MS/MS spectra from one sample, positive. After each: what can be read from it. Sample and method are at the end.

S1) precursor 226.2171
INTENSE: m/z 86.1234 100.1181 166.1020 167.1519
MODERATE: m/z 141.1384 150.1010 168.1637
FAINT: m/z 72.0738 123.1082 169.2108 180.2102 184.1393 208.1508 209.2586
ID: Tentative composition C14H28NO+. A better scan would help confirm this. Observed at 1774 s.

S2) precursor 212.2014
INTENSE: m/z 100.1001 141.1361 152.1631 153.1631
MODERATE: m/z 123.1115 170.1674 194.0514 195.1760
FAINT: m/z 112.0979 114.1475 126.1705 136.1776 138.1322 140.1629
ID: Tentative composition C13H26NO+. A better scan would help confirm this. Observed at 1777 s.

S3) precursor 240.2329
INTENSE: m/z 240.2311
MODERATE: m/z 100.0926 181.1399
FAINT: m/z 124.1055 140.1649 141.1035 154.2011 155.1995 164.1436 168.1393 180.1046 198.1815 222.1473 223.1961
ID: Fragments with one fitting formula: 168.1393 C10H18NO+. No confident formula. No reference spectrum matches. Observed at 1778 s.

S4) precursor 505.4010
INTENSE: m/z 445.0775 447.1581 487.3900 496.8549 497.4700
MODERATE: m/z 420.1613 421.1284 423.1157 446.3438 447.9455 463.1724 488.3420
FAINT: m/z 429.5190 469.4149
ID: Tentative composition C30H53N2O4+. Observed at 1793 s.

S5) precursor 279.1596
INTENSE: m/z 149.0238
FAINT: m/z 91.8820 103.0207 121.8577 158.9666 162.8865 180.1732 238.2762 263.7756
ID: C16H23O4+; most likely C16H22O4 as [M+H]+. No structure assigned. Class: Benzene and substituted derivatives. Confidence 0.87. Observed at 1796 s.
Candidates for C16H22O4 [M+H]+, with the chance of each: Diisobutyl phthalate, CC(C)COC(=O)c1ccccc1C(=O)OCC(C)C, p=30%; Octyl hydrogen phthalate, CCCCCCCCOC(=O)c1ccccc1C(=O)O, p=6%; Dibutyl phthalate, CCCCOC(=O)c1ccccc1C(=O)OCCCC, p=6%; something else, p=58%
Assigned peaks: m/z 149.0238 C8H5O3+

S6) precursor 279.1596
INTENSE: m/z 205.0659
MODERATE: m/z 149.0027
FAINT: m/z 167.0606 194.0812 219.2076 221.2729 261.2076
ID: Composition C16H23O4+; not identified further. A better scan would help confirm this. Much of the strong signal is not assigned to this ion. Observed at 1797 s.

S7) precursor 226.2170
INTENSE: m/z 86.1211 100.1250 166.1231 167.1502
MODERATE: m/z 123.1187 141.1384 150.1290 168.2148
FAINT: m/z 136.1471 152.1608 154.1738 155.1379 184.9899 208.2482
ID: Tentative composition C14H28NO+. A better scan would help confirm this. Observed at 1799 s.

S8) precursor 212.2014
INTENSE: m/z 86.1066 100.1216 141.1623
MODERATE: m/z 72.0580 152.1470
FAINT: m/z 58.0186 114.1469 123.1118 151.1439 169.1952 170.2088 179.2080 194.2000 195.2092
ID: Tentative composition C13H26NO+. Observed at 1801 s.

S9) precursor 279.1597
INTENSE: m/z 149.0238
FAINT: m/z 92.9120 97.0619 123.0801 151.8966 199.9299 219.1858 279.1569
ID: Tentatively Dibutyl phthalate, CCCCOC(=O)c1ccccc1C(=O)OCCCC or a related isomer (C16H22O4, [M+H]+). Class: Benzene and substituted derivatives. Confidence 0.52. Observed at 1809 s.
Candidates for C16H22O4 [M+H]+, with the chance of each: Dibutyl phthalate, CCCCOC(=O)c1ccccc1C(=O)OCCCC, p=52%; Diisobutyl phthalate, CC(C)COC(=O)c1ccccc1C(=O)OCC(C)C, p=5%; Octyl hydrogen phthalate, CCCCCCCCOC(=O)c1ccccc1C(=O)O, p=4%; something else, p=39%
Assigned peaks: m/z 149.0238 C8H5O3+; m/z 279.1569 C16H23O4+ precursor

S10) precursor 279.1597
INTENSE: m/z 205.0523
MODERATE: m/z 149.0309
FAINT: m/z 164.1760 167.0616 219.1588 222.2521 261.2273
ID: Composition C16H23O4+; not identified further. A better scan would help confirm this. Much of the strong signal is not assigned to this ion. Observed at 1809 s.

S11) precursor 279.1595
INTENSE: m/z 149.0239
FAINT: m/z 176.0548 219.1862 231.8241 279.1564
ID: C16H23O4+; most likely C16H22O4 as [M+H]+. No structure assigned. Confidence 0.78. Observed at 1821 s.
Candidates for C16H22O4 [M+H]+, with the chance of each: Dibutyl phthalate, CCCCOC(=O)c1ccccc1C(=O)OCCCC, p=30%; Octyl hydrogen phthalate, CCCCCCCCOC(=O)c1ccccc1C(=O)O, p=7%; Diisobutyl phthalate, CC(C)COC(=O)c1ccccc1C(=O)OCC(C)C, p=6%; something else, p=57%
Assigned peaks: m/z 149.0239 C8H5O3+

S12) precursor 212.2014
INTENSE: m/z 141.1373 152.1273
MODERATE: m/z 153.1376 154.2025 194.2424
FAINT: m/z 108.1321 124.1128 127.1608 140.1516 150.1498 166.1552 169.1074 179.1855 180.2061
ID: Tentative composition C13H26NO+. A better scan would help confirm this. Observed at 1825 s.

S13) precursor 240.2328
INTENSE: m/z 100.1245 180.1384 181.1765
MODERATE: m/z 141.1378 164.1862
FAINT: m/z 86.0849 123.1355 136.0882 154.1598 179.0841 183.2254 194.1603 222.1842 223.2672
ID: Tentative composition C15H30NO+. A better scan would help confirm this. Observed at 1827 s.

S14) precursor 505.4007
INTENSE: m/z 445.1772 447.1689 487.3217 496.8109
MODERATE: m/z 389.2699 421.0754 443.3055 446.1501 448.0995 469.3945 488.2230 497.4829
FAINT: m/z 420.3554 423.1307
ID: Tentative composition C30H53N2O4+. A better scan would help confirm this. Observed at 1830 s.

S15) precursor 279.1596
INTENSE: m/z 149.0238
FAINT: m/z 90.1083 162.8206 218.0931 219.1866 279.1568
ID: C16H23O4+; most likely C16H22O4 as [M+H]+. No structure assigned. Class: Benzene and substituted derivatives. Confidence 0.78. Observed at 1833 s.
Candidates for C16H22O4 [M+H]+, with the chance of each: Dibutyl phthalate, CCCCOC(=O)c1ccccc1C(=O)OCCCC, p=30%; Diisobutyl phthalate, CC(C)COC(=O)c1ccccc1C(=O)OCC(C)C, p=7%; Octyl hydrogen phthalate, CCCCCCCCOC(=O)c1ccccc1C(=O)O, p=7%; something else, p=56%
Assigned peaks: m/z 149.0238 C8H5O3+; m/z 279.1568 C16H23O4+ precursor

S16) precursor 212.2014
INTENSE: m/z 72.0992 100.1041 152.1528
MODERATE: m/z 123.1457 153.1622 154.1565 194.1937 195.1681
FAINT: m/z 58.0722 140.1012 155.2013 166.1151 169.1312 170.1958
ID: Tentative composition C13H26NO+. Observed at 1837 s.

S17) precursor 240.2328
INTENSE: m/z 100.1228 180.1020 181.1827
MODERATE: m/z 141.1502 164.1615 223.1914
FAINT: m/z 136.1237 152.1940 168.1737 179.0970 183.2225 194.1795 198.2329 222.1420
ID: Tentative composition C15H30NO+. Observed at 1838 s.

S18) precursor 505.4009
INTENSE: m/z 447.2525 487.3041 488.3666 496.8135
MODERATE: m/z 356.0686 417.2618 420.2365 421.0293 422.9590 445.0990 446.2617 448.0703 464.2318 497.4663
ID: Tentative composition C30H53N2O4+. A better scan would help confirm this. Much of the strong signal is not assigned to this ion. Observed at 1842 s.

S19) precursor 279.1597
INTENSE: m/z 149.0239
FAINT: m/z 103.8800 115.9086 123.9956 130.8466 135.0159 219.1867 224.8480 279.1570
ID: C16H23O4+; most likely C16H22O4 as [M+H]+. No structure assigned. Confidence 0.82. Observed at 1845 s.
Candidates for C16H22O4 [M+H]+, with the chance of each: Diisobutyl phthalate, CC(C)COC(=O)c1ccccc1C(=O)OCC(C)C, p=30%; Dibutyl phthalate, CCCCOC(=O)c1ccccc1C(=O)OCCCC, p=7%; Octyl hydrogen phthalate, CCCCCCCCOC(=O)c1ccccc1C(=O)O, p=6%; something else, p=57%
Assigned peaks: m/z 149.0239 C8H5O3+; m/z 279.1570 C16H23O4+ precursor

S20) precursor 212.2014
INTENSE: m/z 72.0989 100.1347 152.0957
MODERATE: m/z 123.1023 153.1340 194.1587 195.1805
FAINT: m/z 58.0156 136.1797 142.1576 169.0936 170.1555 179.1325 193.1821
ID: Tentative composition C13H26NO+. A better scan would help confirm this. Observed at 1849 s.

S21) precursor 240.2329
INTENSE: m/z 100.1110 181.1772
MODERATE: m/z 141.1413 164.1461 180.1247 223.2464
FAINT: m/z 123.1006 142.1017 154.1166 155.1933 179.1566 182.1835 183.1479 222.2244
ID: Tentative composition C15H30NO+. A better scan would help confirm this. Observed at 1850 s.

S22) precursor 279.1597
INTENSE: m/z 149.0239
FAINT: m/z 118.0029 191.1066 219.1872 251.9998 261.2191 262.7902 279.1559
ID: C16H23O4+; most likely C16H22O4 as [M+H]+. No structure assigned. Class: Benzene and substituted derivatives. Confidence 0.99. Observed at 1857 s.
Candidates for C16H22O4 [M+H]+, with the chance of each: Dibutyl phthalate, CCCCOC(=O)c1ccccc1C(=O)OCCCC, p=30%; Diisobutyl phthalate, CC(C)COC(=O)c1ccccc1C(=O)OCC(C)C, p=17%; something else, p=53%
Assigned peaks: m/z 149.0239 C8H5O3+

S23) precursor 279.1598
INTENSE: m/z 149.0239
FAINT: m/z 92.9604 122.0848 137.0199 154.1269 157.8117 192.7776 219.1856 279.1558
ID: C16H23O4+; most likely C16H22O4 as [M+H]+. No structure assigned. Class: Benzene and substituted derivatives. Confidence 0.75. Observed at 1869 s.
Candidates for C16H22O4 [M+H]+, with the chance of each: Dibutyl phthalate, CCCCOC(=O)c1ccccc1C(=O)OCCCC, p=35%; Diisobutyl phthalate, CC(C)COC(=O)c1ccccc1C(=O)OCC(C)C, p=8%; Octyl hydrogen phthalate, CCCCCCCCOC(=O)c1ccccc1C(=O)O, p=6%; something else, p=51%
Assigned peaks: m/z 149.0239 C8H5O3+

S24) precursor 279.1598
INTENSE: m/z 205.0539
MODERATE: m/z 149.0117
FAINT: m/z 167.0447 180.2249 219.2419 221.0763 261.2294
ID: Composition C16H23O4+; not identified further. A better scan would help confirm this. Much of the strong signal is not assigned to this ion. Observed at 1869 s.

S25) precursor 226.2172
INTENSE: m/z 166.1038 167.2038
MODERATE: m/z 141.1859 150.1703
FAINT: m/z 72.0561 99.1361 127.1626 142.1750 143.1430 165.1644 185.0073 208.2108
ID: Fragments with one fitting formula: 165.1644 C12H21+. No confident formula. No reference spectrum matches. Observed at 1872 s.

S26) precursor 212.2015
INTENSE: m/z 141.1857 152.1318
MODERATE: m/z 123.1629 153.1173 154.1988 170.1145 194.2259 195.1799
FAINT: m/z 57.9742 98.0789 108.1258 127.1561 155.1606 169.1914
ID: Tentative composition C13H26NO+. A better scan would help confirm this. Observed at 1873 s.

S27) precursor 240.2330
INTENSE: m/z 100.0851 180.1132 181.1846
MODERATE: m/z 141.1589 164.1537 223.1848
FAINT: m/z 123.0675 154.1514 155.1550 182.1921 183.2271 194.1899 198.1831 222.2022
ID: Tentative composition C15H30NO+. A better scan would help confirm this. Observed at 1875 s.

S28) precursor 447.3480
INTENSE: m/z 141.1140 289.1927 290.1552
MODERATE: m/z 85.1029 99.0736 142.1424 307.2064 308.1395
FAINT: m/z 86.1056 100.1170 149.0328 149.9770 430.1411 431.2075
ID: Tentative composition C28H47O4+. A better scan would help confirm this. Much of the strong signal is not assigned to this ion. Observed at 1877 s.

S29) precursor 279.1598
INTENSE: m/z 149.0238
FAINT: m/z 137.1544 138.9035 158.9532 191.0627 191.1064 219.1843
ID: C16H23O4+; most likely C16H22O4 as [M+H]+. No structure assigned. Class: Benzene and substituted derivatives. Confidence 0.83. Observed at 1881 s.
Candidates for C16H22O4 [M+H]+, with the chance of each: Dibutyl phthalate, CCCCOC(=O)c1ccccc1C(=O)OCCCC, p=35%; Diisobutyl phthalate, CC(C)COC(=O)c1ccccc1C(=O)OCC(C)C, p=6%; Octyl hydrogen phthalate, CCCCCCCCOC(=O)c1ccccc1C(=O)O, p=4%; something else, p=55%
Assigned peaks: m/z 149.0238 C8H5O3+

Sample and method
Instrument: LTQ Velos ETD
Run type: pooled QC
Method: LC-MS/MS lipidomics, positive mode
Title: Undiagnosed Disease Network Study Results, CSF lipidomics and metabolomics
